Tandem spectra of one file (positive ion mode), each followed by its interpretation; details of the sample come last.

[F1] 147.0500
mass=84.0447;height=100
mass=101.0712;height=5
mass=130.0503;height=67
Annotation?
Unknown. The spectrum may be mixed. Retention 9.1 min. CE 40.

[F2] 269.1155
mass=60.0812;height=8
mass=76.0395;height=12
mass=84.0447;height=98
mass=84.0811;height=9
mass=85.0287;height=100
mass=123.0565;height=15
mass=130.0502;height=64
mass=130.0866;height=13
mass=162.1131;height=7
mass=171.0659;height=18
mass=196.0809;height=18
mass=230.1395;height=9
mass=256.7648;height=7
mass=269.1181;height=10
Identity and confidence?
Neutral losses: C6H10O4 to 123.0565. Small ions: 171.0659 C8H11O4+, 162.1131 C7H16NO3+, 130.0866 C6H12NO2+, 130.0502 C5H8NO3+, 85.0287 C4H5O2+, 84.0811 C5H10N+, 84.0447 C4H6NO+, 76.0395 C2H6NO2+, 60.0812 C3H10N+. Often a marker: 85.0287 (the acylcarnitine marker), 84.0447 (glutamate or glutamine fragment); isomers are possible. Retention 9.1 min. CE 40.

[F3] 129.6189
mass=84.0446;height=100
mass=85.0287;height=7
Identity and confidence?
Not annotated. The spectrum may be mixed. Retention 9.1 min. CE 40.

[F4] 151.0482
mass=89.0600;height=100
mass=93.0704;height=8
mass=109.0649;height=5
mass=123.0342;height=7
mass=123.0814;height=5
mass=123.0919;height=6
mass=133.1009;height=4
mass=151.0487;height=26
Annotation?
Ion formula C5H8N2NaO2+; adduct and structure open. This ion alone may not settle the call. Much of the strong signal is not assigned to this ion. The spectrum may be mixed. Retention 9.1 min. CE 40.

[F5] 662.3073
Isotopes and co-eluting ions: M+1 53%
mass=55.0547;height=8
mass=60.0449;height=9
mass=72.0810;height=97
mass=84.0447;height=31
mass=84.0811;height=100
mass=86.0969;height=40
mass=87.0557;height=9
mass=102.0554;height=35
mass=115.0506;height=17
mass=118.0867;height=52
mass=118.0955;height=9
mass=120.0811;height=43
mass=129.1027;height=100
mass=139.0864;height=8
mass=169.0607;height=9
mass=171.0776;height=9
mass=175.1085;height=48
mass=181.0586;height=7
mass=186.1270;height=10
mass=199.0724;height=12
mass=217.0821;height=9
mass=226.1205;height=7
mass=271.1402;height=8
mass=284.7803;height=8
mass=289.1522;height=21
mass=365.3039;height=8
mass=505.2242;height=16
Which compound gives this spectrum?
Small ions: 169.0607 C7H9N2O3+, 129.1027 C6H13N2O+, 120.0811 C8H10N+, 118.0867 C5H12NO2+, 115.0506 C4H7N2O2+, 102.0554 C4H8NO2+, 87.0557 C3H7N2O+, 86.0969 C5H12N+, 84.0811 C5H10N+, 84.0447 C4H6NO+, 72.0810 C4H10N+, 60.0449 C2H6NO+, 55.0547 C4H7+. Often a marker: 120.0811 (phenylalanine immonium), 86.0969 (leucine or isoleucine immonium), 84.0811 (lysine or pipecolate immonium); isomers are possible. Ranked ion formulas (unconfirmed): C34H45N3NaO9+ (score 0.28, explains 94%). Retention 9.1 min. CE 40.

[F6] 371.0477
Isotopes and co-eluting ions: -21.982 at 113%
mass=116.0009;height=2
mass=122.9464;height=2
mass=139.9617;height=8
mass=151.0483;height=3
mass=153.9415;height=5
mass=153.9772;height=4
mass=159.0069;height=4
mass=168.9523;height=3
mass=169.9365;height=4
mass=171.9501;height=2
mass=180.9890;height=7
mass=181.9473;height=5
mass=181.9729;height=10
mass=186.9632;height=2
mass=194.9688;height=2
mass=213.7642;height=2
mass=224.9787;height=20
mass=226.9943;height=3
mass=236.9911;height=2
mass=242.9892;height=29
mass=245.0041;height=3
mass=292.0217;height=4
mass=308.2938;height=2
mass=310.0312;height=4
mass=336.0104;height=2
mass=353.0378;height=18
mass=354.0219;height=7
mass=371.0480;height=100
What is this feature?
Neutral losses: NH3 to 354.0219, H2O to 353.0378. Retention 9.1 min. CE 40.

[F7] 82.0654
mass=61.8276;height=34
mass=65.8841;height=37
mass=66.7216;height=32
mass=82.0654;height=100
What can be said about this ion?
Ion formula C5H8N+; adduct and structure open. Possibly formed in the source. Much of the strong signal is not assigned to this ion. Retention 9.1 min. CE 40.

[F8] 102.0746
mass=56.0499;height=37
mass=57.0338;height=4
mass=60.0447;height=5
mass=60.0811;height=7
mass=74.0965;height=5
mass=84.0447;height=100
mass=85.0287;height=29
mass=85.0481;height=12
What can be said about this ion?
Ion formula C4H9N2O+; adduct and structure open. What was isolated is the M+1 isotope of that ion. Confidence 0.96. The spectrum may be mixed. Retention 9.1 min. CE 40.

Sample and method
MS platform: Thermo Q Exactive HF-X Orbitrap
Sample metadata: run type: pooled QC; method: positive ion data-dependent MS/MS; material: Blood (serum); chromatography: HILIC; SeQuant ZIC- pHILIC (150 x 2.1mm,5um)
Study: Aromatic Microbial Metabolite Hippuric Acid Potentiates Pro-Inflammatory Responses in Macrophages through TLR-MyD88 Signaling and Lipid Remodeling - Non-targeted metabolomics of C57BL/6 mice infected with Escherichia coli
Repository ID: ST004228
